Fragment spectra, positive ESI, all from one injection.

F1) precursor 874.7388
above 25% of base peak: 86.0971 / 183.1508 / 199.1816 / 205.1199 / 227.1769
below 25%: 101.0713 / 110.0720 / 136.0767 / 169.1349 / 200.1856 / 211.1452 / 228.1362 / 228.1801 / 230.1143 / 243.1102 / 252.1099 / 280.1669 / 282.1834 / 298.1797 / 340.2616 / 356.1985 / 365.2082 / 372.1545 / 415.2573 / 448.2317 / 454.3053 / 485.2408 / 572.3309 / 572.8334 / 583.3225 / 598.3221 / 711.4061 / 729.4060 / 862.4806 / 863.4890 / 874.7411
By mass alone: 136.0767 C8H10NO+, 110.0720 C5H8N3+, 101.0713 C4H9N2O+, 86.0971 C5H12N+. Often a marker: 136.0767 (tyrosine immonium), 110.0720 (histidine immonium), 86.0971 (leucine or isoleucine immonium); isomers are possible. No formula scored well. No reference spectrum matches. Retention time: 4.3 min.

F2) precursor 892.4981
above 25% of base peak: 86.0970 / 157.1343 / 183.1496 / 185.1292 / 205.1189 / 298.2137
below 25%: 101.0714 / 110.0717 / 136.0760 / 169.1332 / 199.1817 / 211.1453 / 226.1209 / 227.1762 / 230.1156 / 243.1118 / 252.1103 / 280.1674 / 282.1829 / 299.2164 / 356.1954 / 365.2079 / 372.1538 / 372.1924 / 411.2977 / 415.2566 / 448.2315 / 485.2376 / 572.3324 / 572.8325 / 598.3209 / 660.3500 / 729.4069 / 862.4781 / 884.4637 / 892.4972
By mass alone: 157.1343 C8H17N2O+, 136.0760 C8H10NO+, 110.0717 C5H8N3+, 101.0714 C4H9N2O+, 86.0970 C5H12N+. Often a marker: 136.0760 (tyrosine immonium), 86.0970 (leucine or isoleucine immonium); isomers are possible. No formula scored well. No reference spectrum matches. Retention time: 4.3 min.

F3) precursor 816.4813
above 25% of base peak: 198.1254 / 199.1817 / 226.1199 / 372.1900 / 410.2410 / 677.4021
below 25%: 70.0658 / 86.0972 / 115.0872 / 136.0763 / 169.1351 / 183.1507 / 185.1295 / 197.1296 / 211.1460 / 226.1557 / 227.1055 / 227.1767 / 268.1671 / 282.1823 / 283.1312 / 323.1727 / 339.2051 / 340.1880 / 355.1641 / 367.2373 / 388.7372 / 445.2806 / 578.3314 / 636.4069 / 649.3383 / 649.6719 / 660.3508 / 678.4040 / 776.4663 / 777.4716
By mass alone: 136.0763 C8H10NO+, 115.0872 C5H11N2O+, 86.0972 C5H12N+, 70.0658 C4H8N+. Often a marker: 86.0972 (leucine or isoleucine immonium), 70.0658 (proline immonium); isomers are possible. No formula scored well. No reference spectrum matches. Retention time: 4.2 min.

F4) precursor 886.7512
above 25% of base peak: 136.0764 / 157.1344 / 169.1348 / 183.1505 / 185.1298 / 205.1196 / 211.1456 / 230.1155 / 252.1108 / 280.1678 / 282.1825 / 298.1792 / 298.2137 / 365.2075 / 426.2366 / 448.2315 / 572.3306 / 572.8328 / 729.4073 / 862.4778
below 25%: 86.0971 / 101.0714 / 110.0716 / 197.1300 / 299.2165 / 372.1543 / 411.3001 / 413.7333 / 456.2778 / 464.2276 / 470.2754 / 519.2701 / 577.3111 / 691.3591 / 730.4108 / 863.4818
By mass alone: 157.1344 C8H17N2O+, 136.0764 C8H10NO+, 110.0716 C5H8N3+, 101.0714 C4H9N2O+, 86.0971 C5H12N+. Often a marker: 136.0764 (tyrosine immonium), 110.0716 (histidine immonium), 86.0971 (leucine or isoleucine immonium); isomers are possible. No formula scored well. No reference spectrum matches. Retention time: 4.3 min.

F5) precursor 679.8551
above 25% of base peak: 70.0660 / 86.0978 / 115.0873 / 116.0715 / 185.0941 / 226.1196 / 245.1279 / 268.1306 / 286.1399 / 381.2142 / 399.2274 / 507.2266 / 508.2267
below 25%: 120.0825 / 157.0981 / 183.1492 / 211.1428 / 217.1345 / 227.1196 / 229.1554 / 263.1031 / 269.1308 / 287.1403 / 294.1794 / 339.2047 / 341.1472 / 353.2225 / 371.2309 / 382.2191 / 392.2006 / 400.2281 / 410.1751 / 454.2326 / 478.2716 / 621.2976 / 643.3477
By mass alone: 157.0981 C7H13N2O2+, 116.0715 C5H10NO2+, 115.0873 C5H11N2O+, 70.0660 C4H8N+. Often a marker: 70.0660 (proline immonium); isomers are possible. No formula scored well. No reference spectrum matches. Retention time: 4.4 min.

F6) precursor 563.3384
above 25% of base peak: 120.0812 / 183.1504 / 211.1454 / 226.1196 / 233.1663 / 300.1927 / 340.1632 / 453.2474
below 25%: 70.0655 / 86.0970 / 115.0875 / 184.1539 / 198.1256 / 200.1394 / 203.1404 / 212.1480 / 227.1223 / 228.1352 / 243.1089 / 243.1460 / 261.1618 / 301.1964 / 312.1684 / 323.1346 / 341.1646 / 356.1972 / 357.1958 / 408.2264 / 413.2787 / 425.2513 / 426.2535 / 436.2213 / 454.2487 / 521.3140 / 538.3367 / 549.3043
By mass alone: 120.0812 C8H10N+, 115.0875 C5H11N2O+, 86.0970 C5H12N+, 70.0655 C4H8N+. Often a marker: 120.0812 (phenylalanine immonium), 86.0970 (leucine or isoleucine immonium); isomers are possible. No formula scored well. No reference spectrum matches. Retention time: 4.3 min.

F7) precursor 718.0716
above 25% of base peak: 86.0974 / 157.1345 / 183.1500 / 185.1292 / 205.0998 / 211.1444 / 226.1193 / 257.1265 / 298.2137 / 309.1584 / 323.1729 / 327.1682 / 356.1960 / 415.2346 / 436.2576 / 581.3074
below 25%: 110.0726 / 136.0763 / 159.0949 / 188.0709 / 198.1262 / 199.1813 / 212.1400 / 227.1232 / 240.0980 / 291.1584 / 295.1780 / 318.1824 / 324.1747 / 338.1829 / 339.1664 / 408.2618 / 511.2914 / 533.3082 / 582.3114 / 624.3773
By mass alone: 157.1345 C8H17N2O+, 136.0763 C8H10NO+. Often a marker: 136.0763 (tyrosine immonium); isomers are possible. No formula scored well. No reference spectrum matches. Retention time: 4.3 min.

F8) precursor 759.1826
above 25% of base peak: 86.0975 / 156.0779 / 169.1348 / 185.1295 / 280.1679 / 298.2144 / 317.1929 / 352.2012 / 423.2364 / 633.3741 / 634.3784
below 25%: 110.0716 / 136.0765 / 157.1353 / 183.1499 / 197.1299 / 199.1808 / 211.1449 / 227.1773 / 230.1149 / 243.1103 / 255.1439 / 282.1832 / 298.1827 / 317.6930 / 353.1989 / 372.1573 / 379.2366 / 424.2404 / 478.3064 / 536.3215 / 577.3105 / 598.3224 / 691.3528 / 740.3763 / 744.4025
By mass alone: 169.1348 C9H17N2O+, 136.0765 C8H10NO+, 110.0716 C5H8N3+. Often a marker: 136.0765 (tyrosine immonium), 110.0716 (histidine immonium); isomers are possible. No formula scored well. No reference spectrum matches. Retention time: 4.2 min.

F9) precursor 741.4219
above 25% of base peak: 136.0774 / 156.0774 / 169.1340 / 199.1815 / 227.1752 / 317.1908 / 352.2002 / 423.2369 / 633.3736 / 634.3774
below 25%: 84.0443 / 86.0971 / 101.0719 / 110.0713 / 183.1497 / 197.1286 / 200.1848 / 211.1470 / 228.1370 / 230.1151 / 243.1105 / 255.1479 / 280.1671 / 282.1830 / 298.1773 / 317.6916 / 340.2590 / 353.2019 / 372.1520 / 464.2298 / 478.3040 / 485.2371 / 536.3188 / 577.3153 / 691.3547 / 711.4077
By mass alone: 169.1340 C9H17N2O+, 156.0774 C6H10N3O2+, 110.0713 C5H8N3+, 101.0719 C4H9N2O+, 86.0971 C5H12N+, 84.0443 C4H6NO+. Often a marker: 110.0713 (histidine immonium), 86.0971 (leucine or isoleucine immonium); isomers are possible. No formula scored well. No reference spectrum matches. Retention time: 4.2 min.

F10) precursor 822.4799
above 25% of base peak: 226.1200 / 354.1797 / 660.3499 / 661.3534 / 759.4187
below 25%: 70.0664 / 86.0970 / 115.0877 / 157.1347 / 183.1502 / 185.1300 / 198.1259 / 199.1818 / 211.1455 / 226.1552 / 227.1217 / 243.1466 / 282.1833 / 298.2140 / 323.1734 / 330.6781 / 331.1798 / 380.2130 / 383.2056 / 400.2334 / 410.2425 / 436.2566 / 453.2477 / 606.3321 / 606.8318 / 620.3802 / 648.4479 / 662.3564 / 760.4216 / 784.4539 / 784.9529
By mass alone: 157.1347 C8H17N2O+, 86.0970 C5H12N+. No formula scored well. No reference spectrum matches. Retention time: 4.2 min.

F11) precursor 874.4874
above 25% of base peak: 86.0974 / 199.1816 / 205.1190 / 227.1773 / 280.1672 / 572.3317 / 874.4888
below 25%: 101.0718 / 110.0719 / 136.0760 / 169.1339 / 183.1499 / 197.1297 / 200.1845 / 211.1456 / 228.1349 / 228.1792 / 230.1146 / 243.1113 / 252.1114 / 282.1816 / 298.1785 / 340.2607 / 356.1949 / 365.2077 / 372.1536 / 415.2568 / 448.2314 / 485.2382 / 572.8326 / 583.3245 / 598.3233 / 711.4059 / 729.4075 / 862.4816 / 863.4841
By mass alone: 169.1339 C9H17N2O+, 136.0760 C8H10NO+, 110.0719 C5H8N3+, 101.0718 C4H9N2O+. Often a marker: 136.0760 (tyrosine immonium), 110.0719 (histidine immonium); isomers are possible. No formula scored well. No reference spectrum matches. Retention time: 4.3 min.

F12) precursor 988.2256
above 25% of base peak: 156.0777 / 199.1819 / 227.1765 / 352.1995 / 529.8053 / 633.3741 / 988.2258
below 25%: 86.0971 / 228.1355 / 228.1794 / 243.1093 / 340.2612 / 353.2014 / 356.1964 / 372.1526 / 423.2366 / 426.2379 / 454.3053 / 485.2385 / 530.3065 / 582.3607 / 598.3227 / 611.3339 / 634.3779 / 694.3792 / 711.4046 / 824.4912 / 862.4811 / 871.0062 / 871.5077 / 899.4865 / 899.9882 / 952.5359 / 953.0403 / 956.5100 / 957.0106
By mass alone: 156.0777 C6H10N3O2+, 86.0971 C5H12N+. Often a marker: 86.0971 (leucine or isoleucine immonium); isomers are possible. No formula scored well. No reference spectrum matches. Retention time: 4.2 min.

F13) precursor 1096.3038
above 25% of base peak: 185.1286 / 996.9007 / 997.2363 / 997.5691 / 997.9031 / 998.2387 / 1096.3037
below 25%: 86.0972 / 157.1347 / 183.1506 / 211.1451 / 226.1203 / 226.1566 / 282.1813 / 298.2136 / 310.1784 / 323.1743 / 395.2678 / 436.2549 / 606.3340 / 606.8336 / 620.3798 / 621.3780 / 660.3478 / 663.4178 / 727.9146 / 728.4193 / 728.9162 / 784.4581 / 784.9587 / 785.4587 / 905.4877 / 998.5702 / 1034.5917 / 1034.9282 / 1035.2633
By mass alone: 157.1347 C8H17N2O+, 86.0972 C5H12N+. No formula scored well. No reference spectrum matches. Retention time: 4.2 min.

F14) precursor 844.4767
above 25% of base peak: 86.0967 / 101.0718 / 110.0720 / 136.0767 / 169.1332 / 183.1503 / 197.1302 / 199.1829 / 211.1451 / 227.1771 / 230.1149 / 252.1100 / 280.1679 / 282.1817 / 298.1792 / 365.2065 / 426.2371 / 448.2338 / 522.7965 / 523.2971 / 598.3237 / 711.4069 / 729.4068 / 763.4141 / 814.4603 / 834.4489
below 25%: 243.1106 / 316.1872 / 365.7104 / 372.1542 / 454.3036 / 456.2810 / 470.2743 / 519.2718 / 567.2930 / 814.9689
By mass alone: 136.0767 C8H10NO+, 110.0720 C5H8N3+, 101.0718 C4H9N2O+, 86.0967 C5H12N+. Often a marker: 136.0767 (tyrosine immonium), 110.0720 (histidine immonium), 86.0967 (leucine or isoleucine immonium); isomers are possible. No formula scored well. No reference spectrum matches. Retention time: 4.2 min.

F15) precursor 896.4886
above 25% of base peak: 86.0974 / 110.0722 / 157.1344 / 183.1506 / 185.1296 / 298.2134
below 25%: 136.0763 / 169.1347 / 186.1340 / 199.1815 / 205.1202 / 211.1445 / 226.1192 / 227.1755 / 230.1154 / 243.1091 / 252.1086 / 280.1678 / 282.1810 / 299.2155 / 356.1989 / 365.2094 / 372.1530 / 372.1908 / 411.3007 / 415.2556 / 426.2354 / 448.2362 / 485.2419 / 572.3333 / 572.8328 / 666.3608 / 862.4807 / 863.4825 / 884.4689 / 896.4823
By mass alone: 169.1347 C9H17N2O+, 157.1344 C8H17N2O+, 136.0763 C8H10NO+. No formula scored well. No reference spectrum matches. Retention time: 4.3 min.

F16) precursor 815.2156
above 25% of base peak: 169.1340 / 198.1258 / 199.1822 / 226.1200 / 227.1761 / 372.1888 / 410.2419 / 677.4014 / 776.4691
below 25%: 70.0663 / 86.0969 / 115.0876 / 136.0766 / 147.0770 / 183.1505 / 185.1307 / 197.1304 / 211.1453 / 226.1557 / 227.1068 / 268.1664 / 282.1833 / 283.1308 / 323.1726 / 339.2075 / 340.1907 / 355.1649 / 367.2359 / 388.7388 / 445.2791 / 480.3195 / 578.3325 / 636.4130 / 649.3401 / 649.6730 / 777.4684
By mass alone: 169.1340 C9H17N2O+, 147.0770 C5H11N2O3+, 136.0766 C8H10NO+, 115.0876 C5H11N2O+, 86.0969 C5H12N+. Often a marker: 86.0969 (leucine or isoleucine immonium); isomers are possible. No formula scored well. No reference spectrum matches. Retention time: 4.2 min.

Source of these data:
Sample origin: Homo sapiens
Acquired on: maXis
Preparation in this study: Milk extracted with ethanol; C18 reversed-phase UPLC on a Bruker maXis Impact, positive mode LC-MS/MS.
Study design: Human breast milk from mothers of late preterm infants was profiled by untargeted metabolomics.
This injection: method: C18 RP-UPLC, positive mode, Bruker maXis Impact; extract: ethanol; material: breast milk; clinical group: healthy
Tags: SEED, untargeted metabolomics, human breast milk
